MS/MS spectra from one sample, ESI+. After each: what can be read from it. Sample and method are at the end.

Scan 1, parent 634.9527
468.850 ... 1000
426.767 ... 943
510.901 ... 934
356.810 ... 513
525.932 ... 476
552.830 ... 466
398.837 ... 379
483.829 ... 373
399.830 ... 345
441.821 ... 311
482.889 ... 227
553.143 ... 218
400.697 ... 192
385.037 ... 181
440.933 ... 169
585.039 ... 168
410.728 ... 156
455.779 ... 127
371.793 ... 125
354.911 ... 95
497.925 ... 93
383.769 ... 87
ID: Likely inorganic or metal-containing ion. Retention 2937 s.

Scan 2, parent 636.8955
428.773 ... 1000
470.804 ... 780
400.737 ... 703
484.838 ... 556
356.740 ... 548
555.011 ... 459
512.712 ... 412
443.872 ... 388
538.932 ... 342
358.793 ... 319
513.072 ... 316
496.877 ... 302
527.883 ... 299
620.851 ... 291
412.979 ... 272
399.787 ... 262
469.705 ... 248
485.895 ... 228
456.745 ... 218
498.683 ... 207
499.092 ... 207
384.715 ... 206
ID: Likely inorganic or metal-containing ion. Retention 2936 s.

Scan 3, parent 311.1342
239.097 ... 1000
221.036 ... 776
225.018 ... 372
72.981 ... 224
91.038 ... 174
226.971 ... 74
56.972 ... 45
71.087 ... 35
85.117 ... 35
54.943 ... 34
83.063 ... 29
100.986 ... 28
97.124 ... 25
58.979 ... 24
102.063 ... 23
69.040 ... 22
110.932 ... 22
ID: Likely siloxane background ion. This scan alone may not settle the call. Retention 2936 s.

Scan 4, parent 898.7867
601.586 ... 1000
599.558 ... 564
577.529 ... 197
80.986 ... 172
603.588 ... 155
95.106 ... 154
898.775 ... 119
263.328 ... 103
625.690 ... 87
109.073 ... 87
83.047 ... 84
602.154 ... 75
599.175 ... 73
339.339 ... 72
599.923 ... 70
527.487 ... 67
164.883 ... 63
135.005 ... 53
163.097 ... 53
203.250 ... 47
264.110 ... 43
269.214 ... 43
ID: Best ion formula, uncertain: C57H104NO6+. Retention 2935 s.

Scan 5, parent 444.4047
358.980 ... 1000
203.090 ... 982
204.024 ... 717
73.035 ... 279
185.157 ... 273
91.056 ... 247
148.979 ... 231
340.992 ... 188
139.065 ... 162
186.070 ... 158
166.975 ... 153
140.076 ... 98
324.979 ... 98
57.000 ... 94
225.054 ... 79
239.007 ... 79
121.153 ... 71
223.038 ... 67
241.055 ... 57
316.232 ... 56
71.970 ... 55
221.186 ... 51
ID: Best ion formula, uncertain: C26H54NO4+. Much of the strong signal is not assigned to this ion. Retention 2934 s.

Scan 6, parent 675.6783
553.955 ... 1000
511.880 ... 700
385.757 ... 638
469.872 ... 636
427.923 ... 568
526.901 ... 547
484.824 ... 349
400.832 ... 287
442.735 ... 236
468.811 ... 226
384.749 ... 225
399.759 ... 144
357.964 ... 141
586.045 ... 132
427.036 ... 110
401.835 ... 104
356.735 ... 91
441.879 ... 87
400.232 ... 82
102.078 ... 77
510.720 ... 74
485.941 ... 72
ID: Likely inorganic or metal-containing ion. Retention 2935 s.

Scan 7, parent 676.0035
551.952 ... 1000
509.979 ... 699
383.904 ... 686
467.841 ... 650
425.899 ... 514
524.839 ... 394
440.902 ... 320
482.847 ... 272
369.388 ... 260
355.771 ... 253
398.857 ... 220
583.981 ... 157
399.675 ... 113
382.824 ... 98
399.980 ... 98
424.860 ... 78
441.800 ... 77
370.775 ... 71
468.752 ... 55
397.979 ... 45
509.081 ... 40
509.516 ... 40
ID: Likely inorganic or metal-containing ion. Retention 2936 s.

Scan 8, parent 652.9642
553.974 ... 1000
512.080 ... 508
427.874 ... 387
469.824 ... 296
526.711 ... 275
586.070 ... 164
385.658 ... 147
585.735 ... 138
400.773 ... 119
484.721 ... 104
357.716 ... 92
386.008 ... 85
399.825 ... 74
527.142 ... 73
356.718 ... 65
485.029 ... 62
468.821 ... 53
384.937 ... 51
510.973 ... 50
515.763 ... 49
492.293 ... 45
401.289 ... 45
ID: Likely inorganic or metal-containing ion. Retention 2934 s.

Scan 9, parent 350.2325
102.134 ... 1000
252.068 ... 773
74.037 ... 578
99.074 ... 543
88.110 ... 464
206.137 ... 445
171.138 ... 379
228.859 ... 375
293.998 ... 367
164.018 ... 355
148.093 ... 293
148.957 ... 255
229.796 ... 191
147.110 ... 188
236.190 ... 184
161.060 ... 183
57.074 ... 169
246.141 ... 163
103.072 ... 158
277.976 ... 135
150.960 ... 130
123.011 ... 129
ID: Best ion formula, uncertain: C20H32NO4+. Much of the strong signal is not assigned to this ion. Retention 2934 s.

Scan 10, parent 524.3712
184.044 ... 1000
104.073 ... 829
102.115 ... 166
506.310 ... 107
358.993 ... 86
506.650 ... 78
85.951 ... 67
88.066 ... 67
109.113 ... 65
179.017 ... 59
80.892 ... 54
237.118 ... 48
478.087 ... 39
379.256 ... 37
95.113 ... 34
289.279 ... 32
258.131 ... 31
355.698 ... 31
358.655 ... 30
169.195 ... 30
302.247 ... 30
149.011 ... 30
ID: Best ion formula, uncertain: C26H55NO7P+. Retention 2935 s.

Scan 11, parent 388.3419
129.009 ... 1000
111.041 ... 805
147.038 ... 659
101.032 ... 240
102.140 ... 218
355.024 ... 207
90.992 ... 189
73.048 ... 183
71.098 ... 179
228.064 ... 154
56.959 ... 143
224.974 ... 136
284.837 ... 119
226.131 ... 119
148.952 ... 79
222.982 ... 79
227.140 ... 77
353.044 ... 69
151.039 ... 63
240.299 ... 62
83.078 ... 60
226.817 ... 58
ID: Best ion formula, uncertain: C22H46NO4+. Much of the strong signal is not assigned to this ion. Retention 2934 s.

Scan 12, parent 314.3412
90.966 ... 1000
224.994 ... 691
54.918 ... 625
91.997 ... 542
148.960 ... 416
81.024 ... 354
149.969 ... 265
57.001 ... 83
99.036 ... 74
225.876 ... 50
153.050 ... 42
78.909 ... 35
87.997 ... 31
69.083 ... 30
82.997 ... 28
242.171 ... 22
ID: Best ion formula, uncertain: C20H44NO+. May be an in-source fragment. Much of the strong signal is not assigned to this ion. Retention 2936 s.

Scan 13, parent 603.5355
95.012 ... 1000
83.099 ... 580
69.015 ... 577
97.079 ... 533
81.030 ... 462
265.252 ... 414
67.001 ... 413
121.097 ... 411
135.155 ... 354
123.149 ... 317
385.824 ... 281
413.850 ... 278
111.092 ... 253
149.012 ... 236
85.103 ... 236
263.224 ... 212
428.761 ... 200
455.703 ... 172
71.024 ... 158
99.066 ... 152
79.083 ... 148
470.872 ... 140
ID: Ion C39H71O4+, likely [M+H-H2O]+ of C39H72O5; structure open. Retention 2935 s.

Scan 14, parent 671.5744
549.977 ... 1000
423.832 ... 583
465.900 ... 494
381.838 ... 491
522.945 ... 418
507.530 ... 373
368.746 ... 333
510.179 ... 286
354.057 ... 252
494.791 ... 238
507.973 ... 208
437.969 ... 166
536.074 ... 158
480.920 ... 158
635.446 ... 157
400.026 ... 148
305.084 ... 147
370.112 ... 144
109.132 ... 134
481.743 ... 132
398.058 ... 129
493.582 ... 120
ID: Best ion formula, uncertain: C45H76NaO2+. Another ion of the same compound would help confirm this. Much of the strong signal is not assigned to this ion. Retention 2935 s.

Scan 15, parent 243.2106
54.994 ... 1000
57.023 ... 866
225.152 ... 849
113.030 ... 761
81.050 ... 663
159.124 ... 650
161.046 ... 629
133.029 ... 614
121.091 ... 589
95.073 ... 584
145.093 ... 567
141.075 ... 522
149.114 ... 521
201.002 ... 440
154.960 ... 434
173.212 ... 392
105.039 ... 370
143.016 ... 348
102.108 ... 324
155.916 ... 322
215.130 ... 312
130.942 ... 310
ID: No confident formula. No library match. Retention 2935 s.

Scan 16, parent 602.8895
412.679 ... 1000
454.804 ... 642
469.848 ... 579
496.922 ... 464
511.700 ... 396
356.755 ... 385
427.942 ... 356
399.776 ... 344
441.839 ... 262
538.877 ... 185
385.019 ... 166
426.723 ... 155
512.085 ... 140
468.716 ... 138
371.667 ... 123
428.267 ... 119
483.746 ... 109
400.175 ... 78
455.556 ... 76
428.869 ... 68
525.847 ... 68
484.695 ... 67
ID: Likely inorganic or metal-containing ion. Retention 2934 s.

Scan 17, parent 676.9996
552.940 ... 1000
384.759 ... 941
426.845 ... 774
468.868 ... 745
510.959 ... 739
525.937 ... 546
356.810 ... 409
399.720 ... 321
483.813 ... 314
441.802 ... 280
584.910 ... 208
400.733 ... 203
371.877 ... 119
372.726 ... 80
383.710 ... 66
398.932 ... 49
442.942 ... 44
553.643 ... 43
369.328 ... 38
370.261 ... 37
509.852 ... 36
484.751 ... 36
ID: Likely inorganic or metal-containing ion. Retention 2936 s.

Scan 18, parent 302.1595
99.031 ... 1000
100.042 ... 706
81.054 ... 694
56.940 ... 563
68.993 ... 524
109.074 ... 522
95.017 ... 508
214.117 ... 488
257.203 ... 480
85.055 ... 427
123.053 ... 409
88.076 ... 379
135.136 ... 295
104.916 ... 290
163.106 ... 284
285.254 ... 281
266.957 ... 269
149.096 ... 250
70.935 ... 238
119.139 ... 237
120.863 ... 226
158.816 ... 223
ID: Ion formula C14H24NO6+; adduct and structure open. This scan alone may not settle the call. Much of the strong signal is not assigned to this ion. Retention 2934 s.

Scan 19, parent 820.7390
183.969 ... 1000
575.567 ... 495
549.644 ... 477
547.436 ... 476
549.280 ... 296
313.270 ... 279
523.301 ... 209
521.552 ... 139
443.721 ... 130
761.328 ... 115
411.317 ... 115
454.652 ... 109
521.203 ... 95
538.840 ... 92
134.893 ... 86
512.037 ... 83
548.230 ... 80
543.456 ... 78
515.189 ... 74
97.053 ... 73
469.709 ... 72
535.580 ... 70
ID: Best ion formula, uncertain: C51H98NO6+. Much of the strong signal is not assigned to this ion. Retention 2936 s.

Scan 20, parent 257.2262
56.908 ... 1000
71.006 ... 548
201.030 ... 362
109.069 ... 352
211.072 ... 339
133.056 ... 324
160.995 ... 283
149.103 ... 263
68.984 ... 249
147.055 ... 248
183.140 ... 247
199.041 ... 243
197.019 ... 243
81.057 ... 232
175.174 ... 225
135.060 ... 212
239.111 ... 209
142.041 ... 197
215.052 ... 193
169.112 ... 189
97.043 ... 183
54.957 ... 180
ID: No confident formula. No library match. Retention 2935 s.

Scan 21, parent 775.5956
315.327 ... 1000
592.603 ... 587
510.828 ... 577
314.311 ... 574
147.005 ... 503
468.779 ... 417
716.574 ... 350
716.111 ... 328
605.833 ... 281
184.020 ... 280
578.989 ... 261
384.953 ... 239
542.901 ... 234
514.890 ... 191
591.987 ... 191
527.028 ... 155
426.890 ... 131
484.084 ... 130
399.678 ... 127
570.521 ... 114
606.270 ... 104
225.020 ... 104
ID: Best ion formula, uncertain: C42H84N2O8P+. Retention 2934 s.

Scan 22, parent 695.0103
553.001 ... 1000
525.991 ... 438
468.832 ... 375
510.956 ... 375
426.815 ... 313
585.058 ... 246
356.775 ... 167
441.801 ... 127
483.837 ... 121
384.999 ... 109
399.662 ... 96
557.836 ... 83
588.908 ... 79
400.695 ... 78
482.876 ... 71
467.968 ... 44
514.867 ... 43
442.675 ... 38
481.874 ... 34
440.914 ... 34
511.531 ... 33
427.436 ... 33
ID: Likely inorganic or metal-containing ion. Retention 2936 s.

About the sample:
Organism or sample type: Homo sapiens
Instrument: Orbitrap Eclipse
Preparation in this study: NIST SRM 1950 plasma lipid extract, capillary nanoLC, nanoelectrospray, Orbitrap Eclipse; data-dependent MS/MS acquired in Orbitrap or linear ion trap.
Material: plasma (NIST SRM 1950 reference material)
Method: MS/MS in quadrupole linear ion trap
Project: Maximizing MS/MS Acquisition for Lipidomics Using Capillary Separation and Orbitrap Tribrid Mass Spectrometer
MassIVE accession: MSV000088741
